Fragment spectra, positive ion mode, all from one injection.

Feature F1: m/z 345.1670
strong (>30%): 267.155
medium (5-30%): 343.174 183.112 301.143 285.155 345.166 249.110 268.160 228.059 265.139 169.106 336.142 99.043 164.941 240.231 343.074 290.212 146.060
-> Best ion formula, uncertain: C20H25O5+. This scan alone may not settle the call. Much of the strong signal is not assigned to this ion. It comes off at 3.2 min.

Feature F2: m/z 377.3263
strong (>30%): 195.124 [C8H19O5+] 377.325 [C21H45O5+ (precursor)] 375.251
medium (5-30%): 177.111 133.085 285.228 197.130 315.290 [C19H39O3+ loss of C2H6O2] 375.190 196.126 375.298 153.087 183.118 367.158 267.212 275.281 283.194 85.025
-> Ion C21H45O5+, likely [M+H]+ of C21H44O5; structure open. Likely class: Organooxygen compounds. It comes off at 6.8 min.
Possible structures for C21H44O5 [M+H]+ (probability): 2-[2-[2-(2-tridecoxyethoxy)ethoxy]ethoxy]ethanol, CCCCCCCCCCCCCOCCOCCOCCOCCO, p=0.38 | 2-[2-[2-(2-tridecan-6-yloxyethoxy)ethoxy]ethoxy]ethanol, CCCCCCCC(CCCCC)OCCOCCOCCOCCO, p=0.08 | 2-[2-[2-(2-tridecan-7-yloxyethoxy)ethoxy]ethoxy]ethanol, CCCCCCC(CCCCCC)OCCOCCOCCOCCO, p=0.08 | 2-[2-[2-(2-tridecan-5-yloxyethoxy)ethoxy]ethoxy]ethanol, CCCCCCCCC(CCCC)OCCOCCOCCOCCO, p=0.06 | other, p=0.40

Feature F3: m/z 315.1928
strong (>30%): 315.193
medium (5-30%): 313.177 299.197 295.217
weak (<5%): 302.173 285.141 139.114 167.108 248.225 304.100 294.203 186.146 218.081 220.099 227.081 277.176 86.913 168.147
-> Best ion formula, uncertain: C18H28NaO3+. This ion alone may not settle the call. It comes off at 5.2 min.

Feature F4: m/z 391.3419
strong (>30%): 195.123 [C8H19O5+] 391.341 [C22H47O5+ (precursor)] 311.253
medium (5-30%): 133.085 196.126 374.297 177.112 276.189 361.200 221.173 [C11H25O4+] 141.165 [C10H21+] 389.267 252.166 312.257 389.191 107.068 321.179 262.172
-> Ion C22H47O5+, likely [M+H]+ of C22H46O5; structure open. It comes off at 7.4 min.
Possible structures for C22H46O5 [M+H]+ (probability): 2-[2-[2-(2-tetradecoxyethoxy)ethoxy]ethoxy]ethanol, CCCCCCCCCCCCCCOCCOCCOCCOCCO, p=0.38 | 2-[2-[2-(2-tetradecan-7-yloxyethoxy)ethoxy]ethoxy]ethanol, CCCCCCCC(CCCCCC)OCCOCCOCCOCCO, p=0.09 | 2-[2-[2-(2-tetradecan-6-yloxyethoxy)ethoxy]ethoxy]ethanol, CCCCCCCCC(CCCCC)OCCOCCOCCOCCO, p=0.09 | 2-[2-[2-(2-tetradecan-4-yloxyethoxy)ethoxy]ethoxy]ethanol, CCCCCCCCCCC(CCC)OCCOCCOCCOCCO, p=0.06 | 1-[2-[2-[2-(2-hexoxyethoxy)ethoxy]ethoxy]ethoxy]octane, CCCCCCCCOCCOCCOCCOCCOCCCCCC, p=0.03 | other, p=0.35

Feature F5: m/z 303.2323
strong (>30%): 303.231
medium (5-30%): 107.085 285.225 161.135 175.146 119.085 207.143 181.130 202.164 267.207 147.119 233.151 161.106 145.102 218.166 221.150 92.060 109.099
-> Composition C20H31O2+; not identified further. It comes off at 7.6 min.

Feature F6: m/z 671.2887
strong (>30%): 671.289 [C30H48NaO15+ (precursor)]
medium (5-30%): 385.149 309.124 223.096 281.100 299.114 [C14H19O7+] 395.164 [C18H28NaO8+] 213.090 297.157 [C12H25O8+] 567.235 596.245 568.253 334.175 433.214 [C22H34NaO7+] 327.200 [C14H31O8+] 447.237 206.145 335.107
-> Ion C30H48NaO15+, likely [M+Na]+ of C30H48O15; structure open. This scan alone may not settle the call. It comes off at 4.6 min.

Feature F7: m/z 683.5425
strong (>30%): 353.266
medium (5-30%): 354.269 231.139 [C15H19O2+] 276.186 303.219 [C16H31O5+] 267.126 370.763 409.118 288.925 224.157 199.075 483.878 251.162 257.131 356.281 681.392 201.085 427.309
-> Best ion formula, uncertain: C38H76NaO8+. This scan alone may not settle the call. It comes off at 8.1 min.

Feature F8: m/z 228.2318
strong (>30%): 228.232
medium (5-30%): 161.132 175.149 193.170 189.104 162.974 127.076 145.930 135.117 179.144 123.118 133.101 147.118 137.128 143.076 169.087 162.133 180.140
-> Best ion formula, uncertain: C14H30NO+. This scan alone may not settle the call. It comes off at 6.5 min.

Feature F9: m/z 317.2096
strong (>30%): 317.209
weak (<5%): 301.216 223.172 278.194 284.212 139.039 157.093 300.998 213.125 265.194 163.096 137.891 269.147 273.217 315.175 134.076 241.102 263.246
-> Best ion formula, uncertain: C20H29O3+. This scan alone may not settle the call. It comes off at 6.2 min.

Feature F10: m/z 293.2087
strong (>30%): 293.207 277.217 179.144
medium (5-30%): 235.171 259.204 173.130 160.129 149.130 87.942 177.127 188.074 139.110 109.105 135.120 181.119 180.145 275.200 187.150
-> Best ion formula, uncertain: C18H29O3+. This scan alone may not settle the call. It comes off at 6.0 min.

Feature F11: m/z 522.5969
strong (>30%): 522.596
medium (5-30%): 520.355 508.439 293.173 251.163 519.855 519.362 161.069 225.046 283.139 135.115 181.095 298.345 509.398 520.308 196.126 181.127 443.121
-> Best ion formula, uncertain: C36H76N+. This scan alone may not settle the call. It comes off at 8.8 min.

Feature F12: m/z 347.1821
strong (>30%): 267.156
medium (5-30%): 347.183 [C18H28NaO5+ (precursor)] 268.161 345.165
weak (<5%): 269.166 271.171 [C18H23O2+ loss of H5NaO3] 163.072 [C8H12NaO2+] 345.206 304.186 307.154 285.169 157.072 177.065 201.110 248.723 340.083 149.132 285.064
-> Best ion formula, uncertain: C18H28NaO5+. This ion alone may not settle the call. It comes off at 3.2 min.

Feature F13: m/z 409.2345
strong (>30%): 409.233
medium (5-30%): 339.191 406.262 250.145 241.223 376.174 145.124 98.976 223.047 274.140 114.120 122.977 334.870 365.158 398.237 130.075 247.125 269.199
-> Composition C24H34NaO4+; not identified further. This ion alone may not settle the call. It comes off at 6.1 min.

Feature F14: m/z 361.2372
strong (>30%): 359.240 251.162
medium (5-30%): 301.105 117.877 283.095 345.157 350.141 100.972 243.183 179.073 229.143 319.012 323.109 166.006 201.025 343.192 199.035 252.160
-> Best ion formula, uncertain: C22H33O4+. This scan alone may not settle the call. Much of the strong signal is not assigned to this ion. It comes off at 4.4 min.

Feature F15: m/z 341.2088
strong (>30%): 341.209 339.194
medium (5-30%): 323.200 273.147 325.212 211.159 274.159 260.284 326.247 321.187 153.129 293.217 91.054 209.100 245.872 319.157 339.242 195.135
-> Best ion formula, uncertain: C20H30NaO3+. This ion alone may not settle the call. It comes off at 5.4 min.

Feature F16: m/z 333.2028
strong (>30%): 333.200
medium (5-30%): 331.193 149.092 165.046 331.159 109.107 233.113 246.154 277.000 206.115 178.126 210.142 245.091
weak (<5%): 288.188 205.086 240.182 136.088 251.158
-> Best ion formula, uncertain: C18H30NaO4+. This scan alone may not settle the call. It comes off at 5.1 min.

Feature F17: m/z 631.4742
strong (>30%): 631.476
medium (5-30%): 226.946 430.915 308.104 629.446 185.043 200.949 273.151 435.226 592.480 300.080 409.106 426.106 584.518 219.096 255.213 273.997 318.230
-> Best ion formula, uncertain: C37H68KO5+. This ion alone may not settle the call. It comes off at 9.3 min.

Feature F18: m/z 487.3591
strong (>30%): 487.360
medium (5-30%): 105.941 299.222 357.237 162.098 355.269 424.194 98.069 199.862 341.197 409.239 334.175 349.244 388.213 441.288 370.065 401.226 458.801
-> Best ion formula, uncertain: C25H52NaO7+. This ion alone may not settle the call. It comes off at 6.8 min.

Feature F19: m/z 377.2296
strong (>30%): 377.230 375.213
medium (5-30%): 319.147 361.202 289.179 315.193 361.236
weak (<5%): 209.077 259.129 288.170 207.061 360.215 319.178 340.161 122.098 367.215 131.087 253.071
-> Best ion formula, uncertain: C20H34NaO5+. This ion alone may not settle the call. It comes off at 3.6 min.

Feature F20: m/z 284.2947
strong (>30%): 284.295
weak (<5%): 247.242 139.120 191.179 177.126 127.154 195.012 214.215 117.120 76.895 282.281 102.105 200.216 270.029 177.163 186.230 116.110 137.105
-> Best ion formula, uncertain: C18H38NO+. It comes off at 9.0 min.

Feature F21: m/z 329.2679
strong (>30%): 237.223 [C16H29O+ loss of C3H8O3] 311.259 [C19H35O3+ loss of H2O] 219.211 [C16H27+]
medium (5-30%): 255.230 [C16H31O2+ loss of C3H6O2] 312.257 135.119 [C10H15+] 137.132 [C10H17+] 220.212 251.165 163.159 238.229 122.109 115.079 97.062 245.205 327.219 310.277 95.086 [C7H11+]
-> Likely the lipid MG 16:1 (C19H36O4, [M+H]+). It comes off at 7.1 min.

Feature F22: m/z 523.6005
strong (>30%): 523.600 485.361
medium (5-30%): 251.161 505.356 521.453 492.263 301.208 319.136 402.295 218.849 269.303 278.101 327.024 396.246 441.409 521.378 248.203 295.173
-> Best ion formula, uncertain: C36H76N+. The selected precursor is its M+1 isotope peak. It comes off at 9.3 min.

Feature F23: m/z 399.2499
strong (>30%): 199.072 [C6H16O5P+] 299.160 [C12H28O6P+] 399.250 [C18H40O7P+ (precursor)] 317.210
medium (5-30%): 200.078 315.192 [C13H32O6P+ loss of C5H8O] 397.233 361.236 300.165 321.242 101.098 [C6H13O+] 318.219
weak (<5%): 301.169 363.248 201.079 353.137 255.132 95.092
-> [M+H]+ of C18H39O7P; a weak lead is Tri(butoxyethyl)phosphate, CCCCOCCOP(=O)(OCCOCCCC)OCCOCCCC or something close to it. Likely class: Organic phosphoric acids and derivatives. It comes off at 6.0 min.
Possible structures for C18H39O7P [M+H]+ (probability): Tri(butoxyethyl)phosphate, CCCCOCCOP(=O)(OCCOCCCC)OCCOCCCC, p=0.55 | tris[1-(2-methylpropoxy)ethyl] phosphate, CC(C)COC(C)OP(=O)(OC(C)OCC(C)C)OC(C)OCC(C)C, p=0.14 | other, p=0.31

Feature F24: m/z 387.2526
strong (>30%): 355.226 [C23H31O3+ loss of CH4O]
medium (5-30%): 387.251 [C24H35O4+ (precursor)] 145.101 [C11H13+] 356.224 131.085 [C10H11+] 385.298 201.073 105.069 [C8H9+] 349.236 [C21H33O4+ loss of C3H2] 175.153 252.116 133.100 [C10H13+] 302.169 143.820 282.874 153.058 107.085 [C8H11+] 148.090
-> Ion C24H35O4+, likely [M+H]+ of C24H34O4; structure open. This scan alone may not settle the call. It comes off at 6.1 min.

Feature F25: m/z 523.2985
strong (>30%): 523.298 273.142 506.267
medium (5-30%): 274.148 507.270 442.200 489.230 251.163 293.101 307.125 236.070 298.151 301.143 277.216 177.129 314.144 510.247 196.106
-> Best ion formula, uncertain: C30H44NaO6+. This ion alone may not settle the call. It comes off at 3.9 min.

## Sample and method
Source: Cyanobacteria
Acquired on: maXis
Preparation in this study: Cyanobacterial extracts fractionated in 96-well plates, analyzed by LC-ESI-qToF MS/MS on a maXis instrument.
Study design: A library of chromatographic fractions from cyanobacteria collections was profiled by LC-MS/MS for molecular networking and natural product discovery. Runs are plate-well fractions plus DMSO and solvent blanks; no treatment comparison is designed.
Method: LC-ESI-qToF MS/MS, maXis
Project: Cyanobacteria
